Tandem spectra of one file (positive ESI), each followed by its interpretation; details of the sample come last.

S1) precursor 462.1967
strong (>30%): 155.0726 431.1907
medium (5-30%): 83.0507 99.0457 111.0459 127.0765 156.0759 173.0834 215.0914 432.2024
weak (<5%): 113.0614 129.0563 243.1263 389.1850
Small ions: 111.0459 C6H7O2+. Tentative formulas, best first: C20H32NO11+ 0.36. RT = 0.1 min

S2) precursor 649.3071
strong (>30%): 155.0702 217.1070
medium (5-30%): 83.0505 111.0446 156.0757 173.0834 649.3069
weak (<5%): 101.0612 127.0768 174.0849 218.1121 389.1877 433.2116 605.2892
Ion formula probably C30H49O15+. Estimated probability 0.66. RT = 0.1 min.
Candidates for C30H48O15 [M+H]+, with the chance of each: O=C1CCCCC(=O)OCCOCCOC(=O)CCCCC(=O)OCCOCCOC(=O)CCCCC(=O)OCCOCCO1 (in silico), p=22%; not listed, p=78%

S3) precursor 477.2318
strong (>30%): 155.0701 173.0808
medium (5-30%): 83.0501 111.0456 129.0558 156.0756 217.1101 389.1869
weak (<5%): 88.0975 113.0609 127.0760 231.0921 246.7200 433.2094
Likely formula C22H36O11 ([M+H]+, ion C22H37O11+). Estimated probability 0.78. RT = 0.1 min.
Candidates for C22H36O11 [M+H]+, with the chance of each: O=C1CCCCC(=O)OCCOCCOC(=O)CCCCC(=O)OCCOCCOCCO1 (in silico), p=20%; not listed, p=80%

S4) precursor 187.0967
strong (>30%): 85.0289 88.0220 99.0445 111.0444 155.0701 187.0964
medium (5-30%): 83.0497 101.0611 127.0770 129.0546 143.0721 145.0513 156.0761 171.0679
Precursor loses C3H6 to 145.0513. Likely formula C9H14O4 ([M+H]+, ion C9H15O4+). Estimated probability 0.72. RT = 0.1 min.
Candidates for C9H14O4 [M+H]+, with the chance of each: 4-(1-methoxyethoxy)-2,5-dimethylfuran-3-one, COC(C)OC1=C(C)OC(C)C1=O, p=16%; not listed, p=84%

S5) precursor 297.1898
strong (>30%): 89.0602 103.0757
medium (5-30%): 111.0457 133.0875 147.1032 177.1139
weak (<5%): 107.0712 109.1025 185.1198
Main product ions: 177.1139 C8H17O4+, 147.1032 C7H15O3+, 133.0875 C6H13O3+, 111.0457 C6H7O2+, 103.0757 C5H11O2+, 89.0602 C4H9O2+. [M+H]+ of C13H28O7; a weak lead is hexaethylene glycol monomethyl ether, COCCOCCOCCOCCOCCOCCO or something close to it. Likely class: Organooxygen compounds. Estimated probability 0.52. RT = 0.1 min.
Candidates for C13H28O7 [M+H]+, with the chance of each: hexaethylene glycol monomethyl ether, COCCOCCOCCOCCOCCOCCO, p=44%; not listed, p=56%

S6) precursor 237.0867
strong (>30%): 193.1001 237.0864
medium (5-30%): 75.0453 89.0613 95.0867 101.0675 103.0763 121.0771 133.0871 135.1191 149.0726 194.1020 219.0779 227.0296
Small ions: 95.0867 C7H11+, 89.0613 C4H9O2+, 75.0453 C3H7O2+. Commonly read as 89.0613 (polyethylene glycol unit), though other structures fit. Tentative formulas, best first: C9H18O5P+ 0.11. RT = 0.1 min

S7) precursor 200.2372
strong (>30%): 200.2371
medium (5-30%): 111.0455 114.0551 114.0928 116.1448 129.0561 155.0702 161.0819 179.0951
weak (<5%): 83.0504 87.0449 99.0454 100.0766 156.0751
Ion formula probably C13H30N+. This scan alone may not settle the call. Much of the strong signal is not assigned to this ion. RT = 0.1 min

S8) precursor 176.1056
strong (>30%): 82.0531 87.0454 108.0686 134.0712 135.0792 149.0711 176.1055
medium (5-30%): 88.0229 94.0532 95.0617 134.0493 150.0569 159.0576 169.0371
Ion formula probably C11H14NO+. This scan alone may not settle the call. Much of the strong signal is not assigned to this ion. RT = 0.1 min

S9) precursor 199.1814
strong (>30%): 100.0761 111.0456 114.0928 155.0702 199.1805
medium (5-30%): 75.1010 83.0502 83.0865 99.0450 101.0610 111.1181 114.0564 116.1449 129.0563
Ion formula probably C11H23N2O+. This scan alone may not settle the call. Estimated probability 0.70. RT = 0.1 min

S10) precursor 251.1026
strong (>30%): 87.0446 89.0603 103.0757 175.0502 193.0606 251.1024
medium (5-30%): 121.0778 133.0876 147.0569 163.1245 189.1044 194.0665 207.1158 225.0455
Ion formula probably C12H15N2O4+. The call may need more than this one scan. Estimated probability 0.50. RT = 0.1 min

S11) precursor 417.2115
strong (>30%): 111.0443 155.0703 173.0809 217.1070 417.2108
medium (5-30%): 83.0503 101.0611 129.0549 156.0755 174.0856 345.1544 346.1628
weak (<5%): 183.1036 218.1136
Likely formula C20H32O9 ([M+H]+, ion C20H33O9+). Estimated probability 0.73. RT = 0.2 min.
Candidates for C20H32O9 [M+H]+, with the chance of each: O=C1CCCCC(=O)OCCOCCOC(=O)CCCCC(=O)OCCCCO1 (in silico), p=12%; CC1CCOC(=O)CCCCC(=O)OCCOCCOC(=O)CCCCC(=O)O1 (in silico), p=3%; not listed, p=85%

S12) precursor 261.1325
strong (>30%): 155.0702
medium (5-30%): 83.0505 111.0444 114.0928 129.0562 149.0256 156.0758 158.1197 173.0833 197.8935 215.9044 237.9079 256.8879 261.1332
Likely magnesium adduct ion: MgC12H19N3O2+. Estimated probability 0.65. RT = 0.2 min

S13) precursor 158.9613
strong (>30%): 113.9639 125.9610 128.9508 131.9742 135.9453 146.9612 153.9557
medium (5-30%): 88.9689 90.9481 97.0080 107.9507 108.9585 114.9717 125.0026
Reads as inorganic or metal-containing ion. Estimated probability 0.80. RT = 0.2 min

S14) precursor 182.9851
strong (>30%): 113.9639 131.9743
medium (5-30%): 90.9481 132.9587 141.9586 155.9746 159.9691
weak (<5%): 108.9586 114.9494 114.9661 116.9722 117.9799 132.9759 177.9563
Reads as inorganic or metal-containing ion. Estimated probability 0.80. RT = 0.2 min

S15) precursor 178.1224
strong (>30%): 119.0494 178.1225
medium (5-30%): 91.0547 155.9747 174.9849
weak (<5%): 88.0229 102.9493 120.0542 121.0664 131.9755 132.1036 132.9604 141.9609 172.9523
Precursor loses C3H9N to 119.0494. Ion formula probably C11H16NO+. Estimated probability 0.87. RT = 0.2 min

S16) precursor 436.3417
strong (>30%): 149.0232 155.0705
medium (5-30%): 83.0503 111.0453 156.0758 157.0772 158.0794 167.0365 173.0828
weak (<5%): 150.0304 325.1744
Likely formula C26H42O4 ([M+NH4]+, ion C26H46NO4+). Likely class: Benzene and substituted derivatives. This scan alone may not settle the call. Estimated probability 0.78. RT = 0.2 min.
Candidates for C26H42O4 [M+NH4]+, with the chance of each: Dinonyl phthalate, CCCCCCCCCOC(=O)c1ccccc1C(=O)OCCCCCCCCC, p=7%; dinonan-2-yl benzene-1,3-dicarboxylate, CCCCCCCC(C)OC(=O)c1cccc(C(=O)OC(C)CCCCCCC)c1, p=3%; not listed, p=90%

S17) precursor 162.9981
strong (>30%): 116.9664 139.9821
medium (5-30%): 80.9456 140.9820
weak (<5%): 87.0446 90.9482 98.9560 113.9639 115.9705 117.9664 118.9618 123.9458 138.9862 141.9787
Reads as inorganic or metal-containing ion. Estimated probability 0.80. RT = 0.2 min

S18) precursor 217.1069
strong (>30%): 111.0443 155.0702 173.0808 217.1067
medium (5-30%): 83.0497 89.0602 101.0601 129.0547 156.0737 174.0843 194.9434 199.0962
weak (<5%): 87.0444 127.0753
Ion formula probably C10H17O5+. Estimated probability 0.86. RT = 0.2 min

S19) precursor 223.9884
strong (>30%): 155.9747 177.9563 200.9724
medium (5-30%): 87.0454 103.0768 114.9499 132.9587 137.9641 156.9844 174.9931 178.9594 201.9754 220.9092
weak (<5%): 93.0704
Reads as inorganic or metal-containing ion. Estimated probability 0.80. RT = 0.2 min

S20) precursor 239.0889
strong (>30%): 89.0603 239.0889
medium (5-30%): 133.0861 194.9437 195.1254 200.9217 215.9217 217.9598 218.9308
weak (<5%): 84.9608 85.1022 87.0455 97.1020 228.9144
Ion formula probably C10H16NaO5+. This ion alone may not settle the call. RT = 0.2 min

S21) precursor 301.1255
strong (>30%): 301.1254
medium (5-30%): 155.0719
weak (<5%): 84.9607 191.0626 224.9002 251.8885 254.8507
Ion formula probably C12H22NaO7+. This scan alone may not settle the call. RT = 0.2 min

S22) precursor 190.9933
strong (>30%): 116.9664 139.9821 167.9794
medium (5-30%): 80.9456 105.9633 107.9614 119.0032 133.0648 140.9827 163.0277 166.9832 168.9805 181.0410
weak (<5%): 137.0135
Reads as inorganic or metal-containing ion. Estimated probability 0.80. RT = 0.2 min

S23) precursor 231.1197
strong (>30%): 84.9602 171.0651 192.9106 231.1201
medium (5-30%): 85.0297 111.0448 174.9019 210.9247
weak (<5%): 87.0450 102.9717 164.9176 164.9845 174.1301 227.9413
Ion formula probably C9H20NaO5+. This scan alone may not settle the call. RT = 0.2 min

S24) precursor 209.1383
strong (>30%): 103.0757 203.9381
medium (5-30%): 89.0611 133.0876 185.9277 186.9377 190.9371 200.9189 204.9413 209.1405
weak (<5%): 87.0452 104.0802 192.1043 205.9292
Ion formula C9H21O5+; adduct and structure open. Much of the strong signal is not assigned to this ion. RT = 0.3 min

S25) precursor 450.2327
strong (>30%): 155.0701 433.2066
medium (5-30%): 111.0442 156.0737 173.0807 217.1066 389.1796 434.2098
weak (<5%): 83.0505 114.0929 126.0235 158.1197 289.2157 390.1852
Precursor loses NH3 to 433.2066. Fragments: 433.2066 C20H33O10+, 389.1796 C18H29O9+, 217.1066 C10H17O5+, 158.1197 C8H16NO2+, 111.0442 C6H7O2+, 83.0505 C5H7O+. [M+NH4]+ of C20H32O10, probably 1,4,7,14,17,20-hexaoxacyclohexacosane-8,13,21,26-tetrone, O=C1CCCCC(=O)OCCOCCOC(=O)CCCCC(=O)OCCOCCO1. Likely class: Carboxylic acids and derivatives. Estimated probability 0.73. RT = 0.3 min.
Candidates for C20H32O10 [M+NH4]+, with the chance of each: 1,4,7,14,17,20-hexaoxacyclohexacosane-8,13,21,26-tetrone, O=C1CCCCC(=O)OCCOCCOC(=O)CCCCC(=O)OCCOCCO1, p=73%; not listed, p=27%

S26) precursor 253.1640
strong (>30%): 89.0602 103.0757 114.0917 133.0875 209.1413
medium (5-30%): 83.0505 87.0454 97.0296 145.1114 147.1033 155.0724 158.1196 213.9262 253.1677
[M+H]+ of C11H24O6; a weak lead is 2,5,8,11,14-Pentaoxahexadecan-16-ol, COCCOCCOCCOCCOCCO or something close to it. Estimated probability 0.62. RT = 0.3 min.
Candidates for C11H24O6 [M+H]+, with the chance of each: 2,5,8,11,14-Pentaoxahexadecan-16-ol, COCCOCCOCCOCCOCCO, p=37%; not listed, p=63%

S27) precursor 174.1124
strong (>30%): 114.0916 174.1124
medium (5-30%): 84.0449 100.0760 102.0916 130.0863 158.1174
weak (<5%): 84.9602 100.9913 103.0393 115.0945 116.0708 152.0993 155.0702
Precursor loses C2H4O2 to 114.0916. Likely formula C8H15NO3 ([M+H]+, ion C8H16NO3+). Estimated probability 0.85. RT = 0.4 min

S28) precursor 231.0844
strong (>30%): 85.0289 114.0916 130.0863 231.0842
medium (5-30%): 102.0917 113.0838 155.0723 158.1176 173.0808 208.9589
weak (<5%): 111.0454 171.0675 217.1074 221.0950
Likely formula C9H12N4O2 ([M+Na]+, ion C9H12N4NaO2+). This scan alone may not settle the call. Estimated probability 0.74. RT = 0.6 min

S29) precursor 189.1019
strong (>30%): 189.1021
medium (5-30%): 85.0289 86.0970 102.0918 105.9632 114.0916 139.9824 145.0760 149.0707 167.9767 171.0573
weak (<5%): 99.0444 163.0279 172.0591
Ion formula probably C11H13N2O+. This scan alone may not settle the call. RT = 0.6 min

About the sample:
Species: Homo sapiens
MS platform: Q Exactive
Study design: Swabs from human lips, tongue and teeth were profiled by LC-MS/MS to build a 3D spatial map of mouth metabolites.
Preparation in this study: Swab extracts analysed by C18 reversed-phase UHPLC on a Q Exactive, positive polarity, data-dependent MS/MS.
Material: mouth swab
Method: C18 RP-UHPLC, Q Exactive, positive mode
Title: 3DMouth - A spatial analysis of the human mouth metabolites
Keywords: Human, Swab, Mouth, Teeth
Accession: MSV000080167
